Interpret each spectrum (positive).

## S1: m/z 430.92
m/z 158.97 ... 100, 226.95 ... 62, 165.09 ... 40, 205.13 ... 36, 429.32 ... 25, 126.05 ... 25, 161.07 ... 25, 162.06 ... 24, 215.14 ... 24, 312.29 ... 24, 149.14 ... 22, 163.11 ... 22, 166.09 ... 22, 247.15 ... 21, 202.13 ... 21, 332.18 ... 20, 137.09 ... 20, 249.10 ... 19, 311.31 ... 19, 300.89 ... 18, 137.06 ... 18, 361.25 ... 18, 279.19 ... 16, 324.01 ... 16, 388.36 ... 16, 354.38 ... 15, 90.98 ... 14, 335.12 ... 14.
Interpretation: Reads as inorganic or metal-containing ion. This scan alone may not settle the call. Confidence 0.70. Eluted at 603 s.

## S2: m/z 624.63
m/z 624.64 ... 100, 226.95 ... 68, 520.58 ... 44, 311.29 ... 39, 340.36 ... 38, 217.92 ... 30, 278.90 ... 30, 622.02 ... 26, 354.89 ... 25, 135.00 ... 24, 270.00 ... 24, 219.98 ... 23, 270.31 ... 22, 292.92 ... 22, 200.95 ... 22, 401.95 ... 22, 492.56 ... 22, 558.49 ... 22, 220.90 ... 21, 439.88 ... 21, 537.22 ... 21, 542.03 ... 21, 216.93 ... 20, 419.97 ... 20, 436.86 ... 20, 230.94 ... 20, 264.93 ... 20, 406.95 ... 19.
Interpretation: Reads as inorganic or metal-containing ion. Confidence 0.65. Eluted at 623 s.

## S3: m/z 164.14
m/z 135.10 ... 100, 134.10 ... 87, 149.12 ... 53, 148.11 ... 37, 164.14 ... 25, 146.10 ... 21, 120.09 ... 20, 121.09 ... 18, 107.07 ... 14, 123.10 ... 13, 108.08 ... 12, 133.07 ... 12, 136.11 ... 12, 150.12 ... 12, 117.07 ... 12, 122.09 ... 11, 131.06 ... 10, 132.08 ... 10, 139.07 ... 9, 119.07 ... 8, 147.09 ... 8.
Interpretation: The ion is C11H18N+. This scan alone may not settle the call. Eluted at 601 s.

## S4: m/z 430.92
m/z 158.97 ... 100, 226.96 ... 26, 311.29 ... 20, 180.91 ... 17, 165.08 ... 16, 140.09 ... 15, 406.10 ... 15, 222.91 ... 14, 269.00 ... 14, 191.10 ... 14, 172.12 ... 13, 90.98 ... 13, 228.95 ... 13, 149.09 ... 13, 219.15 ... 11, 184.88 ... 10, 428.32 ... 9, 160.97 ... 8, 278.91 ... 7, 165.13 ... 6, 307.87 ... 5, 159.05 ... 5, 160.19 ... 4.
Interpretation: Reads as inorganic or metal-containing ion. This scan alone may not settle the call. Confidence 0.73. Eluted at 601 s.

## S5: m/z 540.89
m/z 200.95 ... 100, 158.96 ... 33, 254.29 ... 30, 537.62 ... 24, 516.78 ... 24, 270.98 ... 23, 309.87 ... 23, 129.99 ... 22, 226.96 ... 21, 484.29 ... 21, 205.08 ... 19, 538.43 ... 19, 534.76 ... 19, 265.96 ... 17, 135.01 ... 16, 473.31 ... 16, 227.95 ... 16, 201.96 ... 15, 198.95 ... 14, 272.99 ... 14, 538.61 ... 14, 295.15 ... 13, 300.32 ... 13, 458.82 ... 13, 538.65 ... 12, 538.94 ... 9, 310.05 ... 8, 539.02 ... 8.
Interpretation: Reads as inorganic or metal-containing ion. Confidence 0.65. Eluted at 613 s.

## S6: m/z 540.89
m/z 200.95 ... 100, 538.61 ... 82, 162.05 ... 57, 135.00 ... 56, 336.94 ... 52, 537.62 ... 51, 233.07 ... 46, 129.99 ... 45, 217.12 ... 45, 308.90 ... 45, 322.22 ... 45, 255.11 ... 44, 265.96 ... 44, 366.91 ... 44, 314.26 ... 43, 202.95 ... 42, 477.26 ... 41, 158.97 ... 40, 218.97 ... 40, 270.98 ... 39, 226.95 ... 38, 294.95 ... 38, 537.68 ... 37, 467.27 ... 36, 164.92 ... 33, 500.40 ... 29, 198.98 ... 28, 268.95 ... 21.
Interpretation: Reads as inorganic or metal-containing ion. Confidence 0.65. Eluted at 605 s.

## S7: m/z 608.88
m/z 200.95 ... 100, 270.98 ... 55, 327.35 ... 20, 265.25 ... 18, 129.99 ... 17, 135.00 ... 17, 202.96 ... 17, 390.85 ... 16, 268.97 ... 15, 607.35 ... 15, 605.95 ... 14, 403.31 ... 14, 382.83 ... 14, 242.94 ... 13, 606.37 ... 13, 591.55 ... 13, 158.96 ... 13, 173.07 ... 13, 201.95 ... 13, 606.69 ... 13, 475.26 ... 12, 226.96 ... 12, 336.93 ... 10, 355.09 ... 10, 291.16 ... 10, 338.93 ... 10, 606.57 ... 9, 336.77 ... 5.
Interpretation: Reads as inorganic or metal-containing ion. Confidence 0.65. Eluted at 596 s.

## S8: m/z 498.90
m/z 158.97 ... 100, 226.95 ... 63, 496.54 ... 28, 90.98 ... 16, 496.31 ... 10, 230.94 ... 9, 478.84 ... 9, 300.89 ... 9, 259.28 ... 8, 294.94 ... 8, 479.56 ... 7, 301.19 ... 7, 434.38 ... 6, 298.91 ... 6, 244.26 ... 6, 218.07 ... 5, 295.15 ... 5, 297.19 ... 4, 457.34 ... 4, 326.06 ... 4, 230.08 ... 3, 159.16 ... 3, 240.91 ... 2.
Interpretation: Reads as inorganic or metal-containing ion. Confidence 0.80. Eluted at 617 s.

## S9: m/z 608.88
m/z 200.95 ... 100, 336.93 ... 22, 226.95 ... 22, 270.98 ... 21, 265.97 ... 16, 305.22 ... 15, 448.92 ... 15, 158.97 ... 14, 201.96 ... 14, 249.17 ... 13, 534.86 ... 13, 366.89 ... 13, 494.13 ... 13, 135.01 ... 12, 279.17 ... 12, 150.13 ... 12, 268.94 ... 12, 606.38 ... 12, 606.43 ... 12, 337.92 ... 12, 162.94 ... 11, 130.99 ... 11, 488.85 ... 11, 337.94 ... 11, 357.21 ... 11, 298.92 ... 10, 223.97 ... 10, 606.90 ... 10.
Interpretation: Reads as inorganic or metal-containing ion. Confidence 0.65. Eluted at 640 s.

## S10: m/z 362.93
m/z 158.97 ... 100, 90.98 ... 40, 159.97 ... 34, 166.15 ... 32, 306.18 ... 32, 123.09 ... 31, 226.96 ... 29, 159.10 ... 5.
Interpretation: Reads as inorganic or metal-containing ion. This scan alone may not settle the call. Confidence 0.76. Eluted at 599 s.

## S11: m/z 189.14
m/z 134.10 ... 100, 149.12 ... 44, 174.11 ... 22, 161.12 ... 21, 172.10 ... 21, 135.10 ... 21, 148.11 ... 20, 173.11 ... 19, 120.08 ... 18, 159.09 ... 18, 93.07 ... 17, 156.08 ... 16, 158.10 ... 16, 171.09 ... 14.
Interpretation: Best ion formula, uncertain: C12H17N2+. Eluted at 622 s.

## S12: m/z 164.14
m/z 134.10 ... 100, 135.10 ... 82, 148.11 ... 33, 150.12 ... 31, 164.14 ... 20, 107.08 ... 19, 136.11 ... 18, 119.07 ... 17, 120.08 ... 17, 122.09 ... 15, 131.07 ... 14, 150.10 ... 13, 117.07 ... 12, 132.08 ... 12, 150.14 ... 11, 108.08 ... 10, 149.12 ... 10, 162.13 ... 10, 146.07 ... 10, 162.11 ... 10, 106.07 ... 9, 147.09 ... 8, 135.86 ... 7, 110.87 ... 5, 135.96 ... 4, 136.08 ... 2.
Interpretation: The ion is C11H18N+. This scan alone may not settle the call. Eluted at 600 s.

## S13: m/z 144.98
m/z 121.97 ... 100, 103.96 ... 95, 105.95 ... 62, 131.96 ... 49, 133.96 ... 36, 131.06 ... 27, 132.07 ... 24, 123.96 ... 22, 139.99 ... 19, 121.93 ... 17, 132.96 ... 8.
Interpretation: Reads as inorganic or metal-containing ion. Confidence 0.80. Eluted at 628 s.

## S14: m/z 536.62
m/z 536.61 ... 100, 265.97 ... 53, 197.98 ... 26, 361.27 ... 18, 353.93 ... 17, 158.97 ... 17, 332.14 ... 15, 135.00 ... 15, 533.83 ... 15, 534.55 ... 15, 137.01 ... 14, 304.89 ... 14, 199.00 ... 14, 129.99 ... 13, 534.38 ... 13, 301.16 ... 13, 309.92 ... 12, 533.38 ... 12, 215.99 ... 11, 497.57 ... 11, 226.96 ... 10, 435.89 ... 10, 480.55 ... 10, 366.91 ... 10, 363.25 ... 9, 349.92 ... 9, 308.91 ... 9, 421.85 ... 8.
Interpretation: Reads as inorganic or metal-containing ion. Confidence 0.65. Eluted at 608 s.

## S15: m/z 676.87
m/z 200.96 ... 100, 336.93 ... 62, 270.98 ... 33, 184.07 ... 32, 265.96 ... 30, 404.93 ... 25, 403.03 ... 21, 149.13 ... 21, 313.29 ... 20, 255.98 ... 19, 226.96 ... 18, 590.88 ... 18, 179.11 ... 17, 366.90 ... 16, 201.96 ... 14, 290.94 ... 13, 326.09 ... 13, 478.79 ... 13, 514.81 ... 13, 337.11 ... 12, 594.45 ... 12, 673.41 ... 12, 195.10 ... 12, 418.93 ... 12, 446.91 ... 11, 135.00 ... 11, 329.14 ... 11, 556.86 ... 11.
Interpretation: Reads as inorganic or metal-containing ion. Confidence 0.65. Eluted at 611 s.

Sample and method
Species: Homo sapiens
Acquired on: maXis
Study design: Longitudinal sputum samples from a single cystic fibrosis patient over about four years, covering four pulmonary exacerbation events. The study asks whether lipids and other metabolites track exacerbation, treatment and stable states in this individual.
Material: sputum
Method: maXis qTOF, positive mode
Extract: ethyl acetate then methanol
Clinical group: cystic fibrosis
Project: 4y longitudinal
Keywords: cystic fibrosis, sputum
Repository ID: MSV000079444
